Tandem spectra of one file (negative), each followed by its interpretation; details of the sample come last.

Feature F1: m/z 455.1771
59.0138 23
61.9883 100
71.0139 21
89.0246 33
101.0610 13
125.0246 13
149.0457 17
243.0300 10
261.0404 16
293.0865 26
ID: By mass alone: 149.0457 C5H9O5-, 125.0246 C6H5O3-, 101.0610 C5H9O2-, 89.0246 C3H5O3-, 71.0139 C3H3O2-, 59.0138 C2H3O2-. Energy setting: 27.5.

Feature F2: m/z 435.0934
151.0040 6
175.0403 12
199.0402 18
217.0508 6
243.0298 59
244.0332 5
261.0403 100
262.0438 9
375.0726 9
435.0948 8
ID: Tentatively CC(=O)OC1COC(Oc2cc(O)cc(O)c2C(=O)c2cc(O)cc(O)c2)C(O)C1O or a related isomer (C20H20O11, [M-H]-). Energy setting: 27.5.
Annotated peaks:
435.0948 precursor
375.0726 C18H15O9- (loss of C2H4O2)
261.0403 C13H9O6-
243.0298 C13H7O5-
217.0508 C12H9O4-
199.0402 C12H7O3-
175.0403 C10H7O3-
Ranked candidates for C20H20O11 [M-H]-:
CC(=O)OC1COC(Oc2cc(O)cc(O)c2C(=O)c2cc(O)cc(O)c2)C(O)C1O: 0.07
CC(=O)OC1C(CO)OC(Oc2cc(O)cc(O)c2C(=O)c2cc(O)cc(O)c2)C1O: 0.05
something else: 0.88

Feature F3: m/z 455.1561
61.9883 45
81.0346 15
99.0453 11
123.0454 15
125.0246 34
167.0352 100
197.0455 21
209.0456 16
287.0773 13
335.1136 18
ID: Tentative composition C21H27O11-. Energy setting: 27.5.
Annotated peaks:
335.1136 C17H19O7-
287.0773 C12H15O8-
209.0456 C10H9O5-
197.0455 C9H9O5-
167.0352 C8H7O4-
125.0246 C6H5O3-
123.0454 C7H7O2-
99.0453 C5H7O2-
81.0346 C5H5O-

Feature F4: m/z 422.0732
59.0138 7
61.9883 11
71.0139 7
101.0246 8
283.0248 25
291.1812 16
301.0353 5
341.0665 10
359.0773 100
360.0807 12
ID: By mass alone: 101.0246 C4H5O3-, 71.0139 C3H3O2-, 59.0138 C2H3O2-. Energy setting: 27.5.

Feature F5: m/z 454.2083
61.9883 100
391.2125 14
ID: Tentative formulas, best first: C22H32NO9- (score 0.90, explains 89%). Energy setting: 27.5.

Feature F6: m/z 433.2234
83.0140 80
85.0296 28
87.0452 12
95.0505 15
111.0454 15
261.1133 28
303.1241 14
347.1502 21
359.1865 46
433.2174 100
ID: Tentative formulas, best first: C24H33O7- (score 0.87, explains 100%). The first would be C24H34O7 as [M-H]-. Assuming C24H33O7-: main product ions: 359.1865 C21H27O5-, 347.1502 C19H23O6-, 303.1241 C17H19O5-, 261.1133 C15H17O4-, 111.0454 C6H7O2-, 95.0505 C6H7O-, 87.0452 C4H7O2-, 85.0296 C4H5O2-, 83.0140 C4H3O2-. Energy setting: 27.5.

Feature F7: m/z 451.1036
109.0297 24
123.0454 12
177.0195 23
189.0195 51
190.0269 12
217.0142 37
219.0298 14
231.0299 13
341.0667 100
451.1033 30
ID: Ion C24H19O9-, likely [M-H]- of C24H20O9; structure open. Class: Flavonoids. Energy setting: 27.5.
Annotated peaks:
451.1033 precursor
341.0667 C18H13O7-
231.0299 C12H7O5-
219.0298 C11H7O5-
190.0269 C10H6O4-•
177.0195 C9H5O4-
123.0454 C7H7O2-
109.0297 C6H5O2-
Ranked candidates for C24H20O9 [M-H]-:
Cinchonain-Ib, O=C1CC(c2ccc(O)c(O)c2)c2c(cc(O)c3c2OC(c2ccc(O)c(O)c2)C(O)C3)O1: 0.30
cinchonain Id, O=C1CC(c2ccc(O)c(O)c2)c2c(O)cc3c(c2O1)CC(O)C(c1ccc(O)c(O)c1)O3: 0.21
O=C1CC(c2ccc(O)c(O)c2)c2c(cc3c(c2O)CC(O)C(c2ccc(O)c(O)c2)O3)O1: 0.05
something else: 0.44

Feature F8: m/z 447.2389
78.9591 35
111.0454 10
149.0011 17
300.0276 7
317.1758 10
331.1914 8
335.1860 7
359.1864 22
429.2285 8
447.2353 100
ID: Neutral losses: H2O to 429.2285. By mass alone: 111.0454 C6H7O2-. Energy setting: 27.5.

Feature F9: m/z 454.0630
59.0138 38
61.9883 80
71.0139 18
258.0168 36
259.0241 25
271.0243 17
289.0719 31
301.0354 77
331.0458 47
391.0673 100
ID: By mass alone: 71.0139 C3H3O2-, 59.0138 C2H3O2-. Energy setting: 27.5.

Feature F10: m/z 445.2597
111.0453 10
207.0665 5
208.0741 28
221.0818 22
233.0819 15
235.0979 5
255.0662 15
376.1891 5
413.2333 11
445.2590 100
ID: Tentative composition C26H37O6-. Energy setting: 27.5.
Annotated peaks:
445.2590 precursor
413.2333 C25H33O5- (loss of CH4O)
376.1891 C21H28O6-•
235.0979 C13H15O4-
233.0819 C13H13O4-
221.0818 C12H13O4-
208.0741 C11H12O4-•
207.0665 C11H11O4-
111.0453 C6H7O2-

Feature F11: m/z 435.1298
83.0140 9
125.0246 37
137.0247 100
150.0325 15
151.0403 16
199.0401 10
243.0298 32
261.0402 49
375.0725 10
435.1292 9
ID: Tentatively epicatechin-3-O-rhamnoside, CC1OC(OC2Cc3c(O)cc(O)cc3OC2c2ccc(O)c(O)c2)C(O)C(O)C1O or a related isomer (C21H24O10, [M-H]-). Energy setting: 27.5.
Annotated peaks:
435.1292 precursor
375.0725 C18H15O9- (loss of C3H8O)
261.0402 C13H9O6-
243.0298 C13H7O5-
199.0401 C12H7O3-
151.0403 C8H7O3-
150.0325 C8H6O3-•
137.0247 C7H5O3-
125.0246 C6H5O3-
83.0140 C4H3O2-
Ranked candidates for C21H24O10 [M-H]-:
epicatechin-3-O-rhamnoside, CC1OC(OC2Cc3c(O)cc(O)cc3OC2c2ccc(O)c(O)c2)C(O)C(O)C1O: 0.39
something else: 0.61

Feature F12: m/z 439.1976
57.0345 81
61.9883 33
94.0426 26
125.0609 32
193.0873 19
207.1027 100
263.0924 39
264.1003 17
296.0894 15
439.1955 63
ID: Tentative formulas, best first: C22H31O9- (score 0.82, explains 86%); C23H27N4O5- (score 0.11, explains 89%). Assuming C22H31O9-: main product ions: 263.0924 C14H15O5-, 207.1027 C12H15O3-, 193.0873 C11H13O3-, 125.0609 C7H9O2-, 57.0345 C3H5O-. Energy setting: 27.5.

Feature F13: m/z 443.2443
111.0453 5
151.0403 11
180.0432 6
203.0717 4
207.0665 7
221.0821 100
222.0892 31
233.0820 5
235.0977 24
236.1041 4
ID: Tentative formulas, best first: C26H35O6- (score 0.80, explains 93%). The first would be C26H36O6 as [M-H]-. Assuming C26H35O6-: fragments: 235.0977 C13H15O4-, 233.0820 C13H13O4-, 221.0821 C12H13O4-, 207.0665 C11H11O4-, 151.0403 C8H7O3-, 111.0453 C6H7O2-. Energy setting: 27.5.

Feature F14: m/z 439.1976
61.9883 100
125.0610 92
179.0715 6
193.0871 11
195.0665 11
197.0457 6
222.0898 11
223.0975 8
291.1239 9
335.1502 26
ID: Tentative formulas, best first: C23H27N4O5- (score 0.33, explains 97%). By mass alone: 125.0610 C7H9O2-. Energy setting: 27.5.

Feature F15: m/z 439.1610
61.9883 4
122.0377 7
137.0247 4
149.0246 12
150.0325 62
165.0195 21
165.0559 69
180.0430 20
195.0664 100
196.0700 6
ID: [M-H]- of C21H28O10; best candidate, uncertain: COc1cc(C(O)C(CO)Oc2c(OC)cc(C(O)C(O)CO)cc2OC)ccc1O. Energy setting: 27.5.
Annotated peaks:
195.0664 C10H11O4-
180.0430 C9H8O4-•
165.0559 C9H9O3-
165.0195 C8H5O4-
150.0325 C8H6O3-•
149.0246 C8H5O3-
Ranked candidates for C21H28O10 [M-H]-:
COc1cc(C(O)C(CO)Oc2c(OC)cc(C(O)C(O)CO)cc2OC)ccc1O: 0.64
something else: 0.36

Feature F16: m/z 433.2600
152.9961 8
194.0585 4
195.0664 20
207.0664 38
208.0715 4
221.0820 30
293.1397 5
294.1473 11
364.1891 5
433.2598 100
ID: Tentative composition C25H37O6-. Energy setting: 27.5.
Annotated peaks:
433.2598 precursor
364.1891 C20H28O6-•
294.1473 C16H22O5-•
293.1397 C16H21O5-
221.0820 C12H13O4-
207.0664 C11H11O4-
195.0664 C10H11O4-
194.0585 C10H10O4-•

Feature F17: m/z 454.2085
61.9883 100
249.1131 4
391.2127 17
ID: Tentative formulas, best first: C22H32NO9- (score 0.88, explains 92%). Energy setting: 27.5.

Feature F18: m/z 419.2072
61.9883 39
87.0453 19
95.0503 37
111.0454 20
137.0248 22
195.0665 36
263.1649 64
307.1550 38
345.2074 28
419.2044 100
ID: Neutral losses: C2H2O3 to 345.2074. By mass alone: 111.0454 C6H7O2-, 95.0503 C6H7O-, 87.0453 C4H7O2-. Energy setting: 27.5.

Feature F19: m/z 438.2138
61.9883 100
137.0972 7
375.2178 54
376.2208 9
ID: Tentative composition C22H32NO8-. Energy setting: 27.5.
Annotated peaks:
137.0972 C9H13O-

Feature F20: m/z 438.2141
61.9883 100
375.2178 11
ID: Tentative composition C22H32NO8-. Energy setting: 27.5.

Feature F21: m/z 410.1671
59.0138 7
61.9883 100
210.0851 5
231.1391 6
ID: Tentative formulas, best first: C16H28NO11- (score 0.80, explains 89%). Assuming C16H28NO11-: assigned ions: 231.1391 C15H19O2-, 59.0138 C2H3O2-. Energy setting: 27.5.

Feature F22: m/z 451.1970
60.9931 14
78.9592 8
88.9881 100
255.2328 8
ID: Tentative composition C23H31O9-. Energy setting: 27.5.
Annotated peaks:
88.9881 C2HO4-
60.9931 CHO3-

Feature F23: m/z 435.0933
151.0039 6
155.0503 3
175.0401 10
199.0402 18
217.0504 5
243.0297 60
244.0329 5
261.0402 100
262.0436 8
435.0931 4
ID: Tentatively CC(=O)OC1COC(Oc2cc(O)cc(O)c2C(=O)c2cc(O)cc(O)c2)C(O)C1O or a related isomer (C20H20O11, [M-H]-). Energy setting: 27.5.
Annotated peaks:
435.0931 precursor
261.0402 C13H9O6-
243.0297 C13H7O5-
217.0504 C12H9O4-
199.0402 C12H7O3-
175.0401 C10H7O3-
Ranked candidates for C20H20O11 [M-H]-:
CC(=O)OC1COC(Oc2cc(O)cc(O)c2C(=O)c2cc(O)cc(O)c2)C(O)C1O: 0.07
CC(=O)OC1C(CO)OC(Oc2cc(O)cc(O)c2C(=O)c2cc(O)cc(O)c2)C1O: 0.05
something else: 0.88

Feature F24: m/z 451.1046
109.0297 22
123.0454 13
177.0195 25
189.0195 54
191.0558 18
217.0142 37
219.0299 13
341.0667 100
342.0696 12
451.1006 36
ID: Ion C24H19O9-, likely [M-H]- of C24H20O9; structure open. Energy setting: 27.5.
Annotated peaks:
451.1006 precursor
341.0667 C18H13O7-
219.0299 C11H7O5-
177.0195 C9H5O4-
123.0454 C7H7O2-
109.0297 C6H5O2-
Ranked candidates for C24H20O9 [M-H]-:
Cinchonain-Ib, O=C1CC(c2ccc(O)c(O)c2)c2c(cc(O)c3c2OC(c2ccc(O)c(O)c2)C(O)C3)O1: 0.30
cinchonain Id, O=C1CC(c2ccc(O)c(O)c2)c2c(O)cc3c(c2O1)CC(O)C(c1ccc(O)c(O)c1)O3: 0.21
O=C1CC(c2ccc(O)c(O)c2)c2c(cc3c(c2O)CC(O)C(c2ccc(O)c(O)c2)O3)O1: 0.05
something else: 0.44

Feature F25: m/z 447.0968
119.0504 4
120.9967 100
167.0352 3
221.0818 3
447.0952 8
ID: Tentative formulas, best first: C19H19N4O7S- (score 0.17, explains 100%). Energy setting: 27.5.

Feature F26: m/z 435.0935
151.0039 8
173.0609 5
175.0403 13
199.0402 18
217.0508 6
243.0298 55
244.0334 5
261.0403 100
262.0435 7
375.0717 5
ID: Tentatively CC(=O)OC1COC(Oc2cc(O)cc(O)c2C(=O)c2cc(O)cc(O)c2)C(O)C1O or a related isomer (C20H20O11, [M-H]-). Energy setting: 27.5.
Annotated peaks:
375.0717 C18H15O9- (loss of C2H4O2)
261.0403 C13H9O6-
243.0298 C13H7O5-
217.0508 C12H9O4-
199.0402 C12H7O3-
175.0403 C10H7O3-
173.0609 C11H9O2-
Ranked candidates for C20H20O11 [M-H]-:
CC(=O)OC1COC(Oc2cc(O)cc(O)c2C(=O)c2cc(O)cc(O)c2)C(O)C1O: 0.07
CC(=O)OC1C(CO)OC(Oc2cc(O)cc(O)c2C(=O)c2cc(O)cc(O)c2)C1O: 0.05
something else: 0.88

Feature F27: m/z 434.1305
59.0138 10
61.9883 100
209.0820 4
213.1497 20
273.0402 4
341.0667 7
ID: Tentative composition C17H24NO12-. Energy setting: 27.5.
Annotated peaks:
273.0402 C14H9O6-
213.1497 C12H21O3-
209.0820 C11H13O4-
59.0138 C2H3O2-

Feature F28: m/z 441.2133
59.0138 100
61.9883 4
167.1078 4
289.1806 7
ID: Tentative composition C22H33O9-. Energy setting: 27.5.
Annotated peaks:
289.1806 C18H25O3-
167.1078 C10H15O2-
59.0138 C2H3O2-

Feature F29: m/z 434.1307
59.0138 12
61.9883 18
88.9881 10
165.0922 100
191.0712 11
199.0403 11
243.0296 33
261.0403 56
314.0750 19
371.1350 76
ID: By mass alone: 59.0138 C2H3O2-. Energy setting: 27.5.

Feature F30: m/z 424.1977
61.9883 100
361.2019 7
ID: Tentative composition C21H30NO8-. Energy setting: 27.5.

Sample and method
Organism listed for the study: Hypericum longistylum
MS platform: Q Exactive
Study: Reference metabolome of Hypericum longistylum, several tissues, redundant spectra removed
